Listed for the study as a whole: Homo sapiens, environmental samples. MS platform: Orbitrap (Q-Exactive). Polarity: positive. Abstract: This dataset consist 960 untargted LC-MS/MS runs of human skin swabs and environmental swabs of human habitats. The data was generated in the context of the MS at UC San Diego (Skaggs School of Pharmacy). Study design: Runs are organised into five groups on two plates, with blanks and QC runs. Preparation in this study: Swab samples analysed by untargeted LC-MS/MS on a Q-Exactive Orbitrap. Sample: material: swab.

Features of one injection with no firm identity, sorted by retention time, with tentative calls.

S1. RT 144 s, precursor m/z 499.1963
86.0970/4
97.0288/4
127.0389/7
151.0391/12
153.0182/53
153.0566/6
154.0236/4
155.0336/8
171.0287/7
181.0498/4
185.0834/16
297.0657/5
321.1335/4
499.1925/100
Ion formula probably C25H32NaO9+. A better scan would help confirm this. Estimated probability 0.74.
Annotated peaks: 97.0288 C5H5O2+ | 127.0389 C6H7O3+ | 151.0391 C8H7O3+ | 153.0182 C7H5O4+ | 155.0336 C7H7O4+ | 171.0287 C7H7O5+ | 181.0498 C9H9O4+ | 321.1335 C17H21O6+ | 499.1925 precursor

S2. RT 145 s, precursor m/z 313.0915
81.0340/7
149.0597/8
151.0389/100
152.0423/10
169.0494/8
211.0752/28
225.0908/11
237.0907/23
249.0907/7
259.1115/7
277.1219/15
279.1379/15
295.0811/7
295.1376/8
Ion formula probably C14H17O8+. Estimated probability 0.88.
Annotated peaks: 81.0340 C5H5O+ | 149.0597 C9H9O2+ | 151.0389 C8H7O3+ | 169.0494 C8H9O4+ | 295.0811 C14H15O7+

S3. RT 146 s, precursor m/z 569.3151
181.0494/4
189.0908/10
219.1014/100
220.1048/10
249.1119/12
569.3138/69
Likely dodecaethylene glycol, OCCOCCOCCOCCOCCOCCOCCOCCOCCOCCOCCOCCO (C24H50O13, [M+Na]+). Class: Organooxygen compounds. This ion alone may not settle the call. Estimated probability 0.75.
Annotated peaks: 189.0908 C12H13O2+ | 219.1014 C13H15O3+ | 249.1119 C14H17O4+ | 569.3138 precursor

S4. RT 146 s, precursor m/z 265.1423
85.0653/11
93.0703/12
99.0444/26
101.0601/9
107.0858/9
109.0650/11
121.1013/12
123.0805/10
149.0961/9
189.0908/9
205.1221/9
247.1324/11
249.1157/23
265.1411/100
Losses from the precursor: H2O to 247.1324, C2H4O2 to 205.1221. Fragments with one fitting formula: 149.0961 C10H13O+, 109.0650 C7H9O+, 107.0858 C8H11+, 101.0601 C5H9O2+, 99.0444 C5H7O2+, 93.0703 C7H9+, 85.0653 C5H9O+.

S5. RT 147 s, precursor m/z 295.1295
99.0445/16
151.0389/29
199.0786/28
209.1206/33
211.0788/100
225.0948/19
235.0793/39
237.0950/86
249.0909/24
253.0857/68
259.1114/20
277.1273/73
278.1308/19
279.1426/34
Fragments with one fitting formula: 99.0445 C5H7O2+.

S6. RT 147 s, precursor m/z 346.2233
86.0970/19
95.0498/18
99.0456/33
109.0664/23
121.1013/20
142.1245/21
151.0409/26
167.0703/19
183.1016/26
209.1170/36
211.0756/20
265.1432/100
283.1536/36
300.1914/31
Ion formula probably C17H32NO6+. A better scan would help confirm this. Estimated probability 0.63.
Annotated peaks: 86.0970 C5H12N+ | 95.0498 C6H7O+ | 167.0703 C9H11O3+ | 183.1016 C10H15O3+ | 265.1432 C15H21O4+ | 283.1536 C15H23O5+

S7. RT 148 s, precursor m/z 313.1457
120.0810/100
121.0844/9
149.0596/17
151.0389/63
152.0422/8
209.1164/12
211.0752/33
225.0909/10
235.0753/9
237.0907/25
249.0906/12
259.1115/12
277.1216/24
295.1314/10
Fragments with one fitting formula: 120.0810 C8H10N+. Possible markers: 120.0810 (phenylalanine immonium).

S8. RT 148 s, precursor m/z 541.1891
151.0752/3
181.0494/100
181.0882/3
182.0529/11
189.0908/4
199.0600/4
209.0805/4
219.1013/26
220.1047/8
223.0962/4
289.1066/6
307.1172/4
Ion C23H34NaO13+, likely [M+Na]+ of C23H34O13; structure open. A better scan would help confirm this. Estimated probability 0.86.
Annotated peaks: 181.0494 C9H9O4+ | 189.0908 C12H13O2+ | 199.0600 C9H11O5+ | 209.0805 C11H13O4+ | 219.1013 C13H15O3+ | 289.1066 C16H17O5+

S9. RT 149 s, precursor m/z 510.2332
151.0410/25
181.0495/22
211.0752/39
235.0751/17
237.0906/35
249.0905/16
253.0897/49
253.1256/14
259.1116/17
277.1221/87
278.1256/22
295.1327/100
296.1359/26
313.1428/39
Ion formula C25H36NO10+; adduct and structure open. Estimated probability 1.00.
Annotated peaks: 181.0495 C9H9O4+ | 211.0752 C14H11O2+ | 235.0751 C16H11O2+ | 237.0906 C16H13O2+ | 249.0905 C17H13O2+ | 253.0897 C19H11N+• | 259.1116 C19H15O+ | 277.1221 C19H17O2+ | 313.1428 C19H21O4+

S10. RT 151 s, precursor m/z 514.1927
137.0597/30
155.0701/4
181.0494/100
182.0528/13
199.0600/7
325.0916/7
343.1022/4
[M+NH4]+ of C23H28O12; a weak lead is COc1cc(CO)ccc1OC1OC(COC(=O)c2cc(OC)c(O)c(OC)c2)C(O)C(O)C1O or something close to it. Class: Tannins. Estimated probability 0.58.
Candidates for C23H28O12 [M+NH4]+, with the chance of each: COc1cc(CO)ccc1OC1OC(COC(=O)c2cc(OC)c(O)c(OC)c2)C(O)C(O)C1O: 58% | not listed: 42%
Annotated peaks: 137.0597 C8H9O2+ | 155.0701 C8H11O3+ | 181.0494 C9H9O4+ | 199.0600 C9H11O5+ | 325.0916 C15H17O8+ | 343.1022 C15H19O9+

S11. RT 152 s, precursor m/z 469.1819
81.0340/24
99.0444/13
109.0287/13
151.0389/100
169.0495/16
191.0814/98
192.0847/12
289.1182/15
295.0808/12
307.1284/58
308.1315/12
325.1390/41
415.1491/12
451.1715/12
Losses from the precursor: H2O to 451.1715, C6H10O5 to 307.1284, C6H12O6 to 289.1182. Candidate ion formulas, none certain: C21H29N2O10+ 0.84. If right, neutral C21H28N2O10, [M+H]+. If C21H29N2O10+: main product ions: 451.1715 C21H27N2O9+, 415.1491 C21H23N2O7+, 325.1390 C15H21N2O6+, 307.1284 C15H19N2O5+, 295.0808 C14H15O7+, 289.1182 C15H17N2O4+, 191.0814 C10H11N2O2+, 169.0495 C8H9O4+, 151.0389 C8H7O3+, 109.0287 C6H5O2+, 99.0444 C5H7O2+, 81.0340 C5H5O+.

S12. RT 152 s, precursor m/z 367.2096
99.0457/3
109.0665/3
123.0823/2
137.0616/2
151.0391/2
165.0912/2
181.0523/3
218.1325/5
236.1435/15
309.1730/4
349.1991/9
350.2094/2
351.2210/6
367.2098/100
Ion formula C18H32NaO6+; adduct and structure open. A better scan would help confirm this.

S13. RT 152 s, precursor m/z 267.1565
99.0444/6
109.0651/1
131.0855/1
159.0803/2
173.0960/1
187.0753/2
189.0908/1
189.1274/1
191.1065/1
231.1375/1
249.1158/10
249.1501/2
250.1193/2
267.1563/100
Ion formula C13H24NaO4+; adduct and structure open. This ion alone may not settle the call.

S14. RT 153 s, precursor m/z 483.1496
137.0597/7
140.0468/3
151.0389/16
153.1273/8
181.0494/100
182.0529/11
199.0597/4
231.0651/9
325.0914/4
[M+H]+ of C22H26O12; a weak lead is 4-Hydroxy-2-methoxyphenol 1-O-(6-O-syringoyl)glucoside, COc1cc(O)ccc1OC1OC(COC(=O)c2cc(OC)c(O)c(OC)c2)C(O)C(O)C1O or something close to it. Class: Tannins. Estimated probability 0.51.
Candidates for C22H26O12 [M+H]+, with the chance of each: COc1cc(OC2OC(COC(=O)c3cc(OC)c(O)c(OC)c3)C(O)C(O)C2O)ccc1O: 13% | 4-Hydroxy-2-methoxyphenol 1-O-(6-O-syringoyl)glucoside, COc1cc(O)ccc1OC1OC(COC(=O)c2cc(OC)c(O)c(OC)c2)C(O)C(O)C1O: 7% | not listed: 80%
Annotated peaks: 137.0597 C8H9O2+ | 151.0389 C8H7O3+ | 153.1273 C10H17O+ | 181.0494 C9H9O4+ | 231.0651 C13H11O4+

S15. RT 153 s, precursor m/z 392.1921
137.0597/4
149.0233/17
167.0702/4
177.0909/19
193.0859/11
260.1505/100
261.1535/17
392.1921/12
Probably not a sample metabolite as such: magnesium adduct ion, MgC16H33N2O5Cl+. Estimated probability 0.54.

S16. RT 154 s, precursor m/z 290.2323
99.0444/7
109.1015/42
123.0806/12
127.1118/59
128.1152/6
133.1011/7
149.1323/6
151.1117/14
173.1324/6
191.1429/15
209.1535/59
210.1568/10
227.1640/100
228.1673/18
Ion C15H32NO4+, likely [M+NH4]+ of C15H28O4; structure open. Estimated probability 0.86.
Annotated peaks: 99.0444 C5H7O2+ | 109.1015 C8H13+ | 127.1118 C8H15O+ | 133.1011 C10H13+ | 149.1323 C11H17+ | 151.1117 C10H15O+ | 173.1324 C13H17+ | 191.1429 C13H19O+ | 209.1535 C13H21O2+ | 227.1640 C13H23O3+

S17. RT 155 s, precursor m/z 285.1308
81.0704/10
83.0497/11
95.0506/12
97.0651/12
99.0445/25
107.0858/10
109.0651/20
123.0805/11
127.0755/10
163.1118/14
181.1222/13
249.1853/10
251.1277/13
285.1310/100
Ion formula probably C12H22NaO6+. A better scan would help confirm this. Estimated probability 0.76.
Annotated peaks: 81.0704 C6H9+ | 83.0497 C5H7O+ | 97.0651 C6H9O+ | 99.0445 C5H7O2+ | 107.0858 C8H11+ | 109.0651 C7H9O+ | 127.0755 C7H11O2+ | 163.1118 C11H15O+ | 181.1222 C11H17O2+ | 285.1310 precursor

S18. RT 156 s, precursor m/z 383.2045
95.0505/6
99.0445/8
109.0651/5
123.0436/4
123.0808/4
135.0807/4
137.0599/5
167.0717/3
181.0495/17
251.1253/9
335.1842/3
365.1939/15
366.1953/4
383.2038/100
Ion formula probably C18H32NaO7+.

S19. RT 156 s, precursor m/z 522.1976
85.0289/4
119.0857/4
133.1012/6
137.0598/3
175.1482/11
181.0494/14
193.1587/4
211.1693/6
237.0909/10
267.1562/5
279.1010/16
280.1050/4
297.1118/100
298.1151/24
Ion formula probably C25H32NO11+. Estimated probability 0.68.
Annotated peaks: 85.0289 C4H5O2+ | 133.1012 C10H13+ | 175.1482 C13H19+ | 181.0494 C9H9O4+ | 193.1587 C13H21O+ | 211.1693 C13H23O2+ | 237.0909 C16H13O2+ | 279.1010 C18H15O3+ | 297.1118 C18H17O4+

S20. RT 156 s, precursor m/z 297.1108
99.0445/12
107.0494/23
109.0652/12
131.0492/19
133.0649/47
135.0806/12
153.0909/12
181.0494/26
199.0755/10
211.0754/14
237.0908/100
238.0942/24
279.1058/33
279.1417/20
Ion formula probably C18H17O4+. Estimated probability 0.51.
Candidates for C18H16O4 [M+H]+, with the chance of each: O=C1CCc2ccc(O)c(c2)Oc2ccc(cc2)C=CCO1: 38% | not listed: 62%
Annotated peaks: 99.0445 C5H7O2+ | 107.0494 C7H7O+ | 109.0652 C7H9O+ | 131.0492 C9H7O+ | 133.0649 C9H9O+ | 181.0494 C9H9O4+ | 199.0755 C13H11O2+ | 211.0754 C14H11O2+ | 237.0908 C16H13O2+

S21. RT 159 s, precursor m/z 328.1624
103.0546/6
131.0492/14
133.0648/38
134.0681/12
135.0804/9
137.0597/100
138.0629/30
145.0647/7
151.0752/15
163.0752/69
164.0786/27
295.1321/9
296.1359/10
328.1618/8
Fragments with one fitting formula: 103.0546 C8H7+.

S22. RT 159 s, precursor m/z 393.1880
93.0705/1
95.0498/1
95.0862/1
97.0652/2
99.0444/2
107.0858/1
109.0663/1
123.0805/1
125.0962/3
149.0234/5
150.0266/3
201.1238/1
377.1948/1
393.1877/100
Fragments with one fitting formula: 107.0858 C8H11+, 99.0444 C5H7O2+, 97.0652 C6H9O+, 95.0862 C7H11+, 95.0498 C6H7O+, 93.0705 C7H9+.

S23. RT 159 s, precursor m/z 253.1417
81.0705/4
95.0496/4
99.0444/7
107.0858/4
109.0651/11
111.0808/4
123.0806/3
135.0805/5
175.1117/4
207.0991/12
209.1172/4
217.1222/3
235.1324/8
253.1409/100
Losses from the precursor: H2O to 235.1324, C2H6O to 207.0991. Fragments with one fitting formula: 111.0808 C7H11O+, 99.0444 C5H7O2+, 81.0705 C6H9+.

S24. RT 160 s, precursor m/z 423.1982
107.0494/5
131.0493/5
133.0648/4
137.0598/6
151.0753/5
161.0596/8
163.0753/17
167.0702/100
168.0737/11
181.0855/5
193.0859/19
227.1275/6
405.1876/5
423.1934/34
Candidate ion formulas, none certain: C17H31N2O10+ 0.48.

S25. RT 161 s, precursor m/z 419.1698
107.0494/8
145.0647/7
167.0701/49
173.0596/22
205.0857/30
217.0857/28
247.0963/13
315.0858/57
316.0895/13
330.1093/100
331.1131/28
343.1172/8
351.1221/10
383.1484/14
[M+H]+ of C22H26O8; probably syringaresinol, COc1cc(C2OCC3C(c4cc(OC)c(O)c(OC)c4)OCC23)cc(OC)c1O or a near isomer. Estimated probability 0.80.
Candidates for C22H26O8 [M+H]+, with the chance of each: syringaresinol, COc1cc(C2OCC3C(c4cc(OC)c(O)c(OC)c4)OCC23)cc(OC)c1O: 44% | not listed: 56%
Annotated peaks: 107.0494 C7H7O+ | 145.0647 C10H9O+ | 167.0701 C9H11O3+ | 173.0596 C11H9O2+ | 205.0857 C12H13O3+ | 217.0857 C13H13O3+ | 247.0963 C14H15O4+ | 315.0858 C17H15O6+ | 330.1093 C18H18O6+• | 343.1172 C19H19O6+ | 351.1221 C21H19O5+ | 383.1484 C22H23O6+

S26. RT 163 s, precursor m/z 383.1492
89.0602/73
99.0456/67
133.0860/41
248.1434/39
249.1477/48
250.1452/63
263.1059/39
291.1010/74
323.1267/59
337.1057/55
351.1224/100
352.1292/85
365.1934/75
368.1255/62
Losses from the precursor: CH4O to 351.1224. Fragments with one fitting formula: 133.0860 C6H13O3+, 89.0602 C4H9O2+. Possible markers: 133.0860 (polyethylene glycol unit), 89.0602 (polyethylene glycol unit).

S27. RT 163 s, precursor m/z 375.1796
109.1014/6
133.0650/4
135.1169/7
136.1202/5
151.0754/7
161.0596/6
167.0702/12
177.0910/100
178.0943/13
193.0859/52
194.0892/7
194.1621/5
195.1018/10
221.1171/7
Ion C21H27O6+, likely [M+H]+ of C21H26O6; structure open. Estimated probability 0.78.
Candidates for C21H26O6 [M+H]+, with the chance of each: Hexahydrocurcumin, COc1cc(CCC(=O)CC(O)CCc2ccc(O)c(OC)c2)ccc1O: 5% | CC=Cc1cc(OC)c(O)c(C(CO)Cc2cc(OC)c(O)c(OC)c2)c1: 4% | COc1cc(C2Oc3c(OC)cc(CCCO)cc3C2C)cc(OC)c1O (in silico): 4% | not listed: 87%
Annotated peaks: 109.1014 C8H13+ | 133.0650 C9H9O+ | 135.1169 C10H15+ | 151.0754 C9H11O2+ | 161.0596 C10H9O2+ | 167.0702 C9H11O3+ | 177.0910 C11H13O2+ | 193.0859 C11H13O3+ | 195.1018 C11H15O3+ | 221.1171 C13H17O3+

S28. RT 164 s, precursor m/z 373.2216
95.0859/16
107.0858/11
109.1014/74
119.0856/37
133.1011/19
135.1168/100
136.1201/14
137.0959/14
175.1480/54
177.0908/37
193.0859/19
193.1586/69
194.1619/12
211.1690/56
Ion C19H33O7+, likely [M+H]+ of C19H32O7; structure open. Class: Fatty Acyls. Estimated probability 0.97.
Candidates for C19H32O7 [M+H]+, with the chance of each: CC1=CC(=O)CC(C)(C)C1CCC(C)OC1OC(CO)C(O)C(O)C1O: 12% | not listed: 88%
Annotated peaks: 95.0859 C7H11+ | 107.0858 C8H11+ | 109.1014 C8H13+ | 119.0856 C9H11+ | 133.1011 C10H13+ | 135.1168 C10H15+ | 137.0959 C9H13O+ | 175.1480 C13H19+ | 177.0908 C11H13O2+ | 193.0859 C11H13O3+ | 193.1586 C13H21O+ | 211.1690 C13H23O2+

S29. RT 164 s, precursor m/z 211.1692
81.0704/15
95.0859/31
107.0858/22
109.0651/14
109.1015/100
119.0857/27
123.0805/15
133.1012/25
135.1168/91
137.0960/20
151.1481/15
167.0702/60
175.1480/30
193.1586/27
Ion C13H23O2+, likely [M+H]+ of C13H22O2; structure open. Estimated probability 0.82.
Annotated peaks: 81.0704 C6H9+ | 95.0859 C7H11+ | 107.0858 C8H11+ | 109.0651 C7H9O+ | 109.1015 C8H13+ | 133.1012 C10H13+ | 135.1168 C10H15+ | 137.0960 C9H13O+ | 151.1481 C11H19+ | 175.1480 C13H19+ | 193.1586 C13H21O+
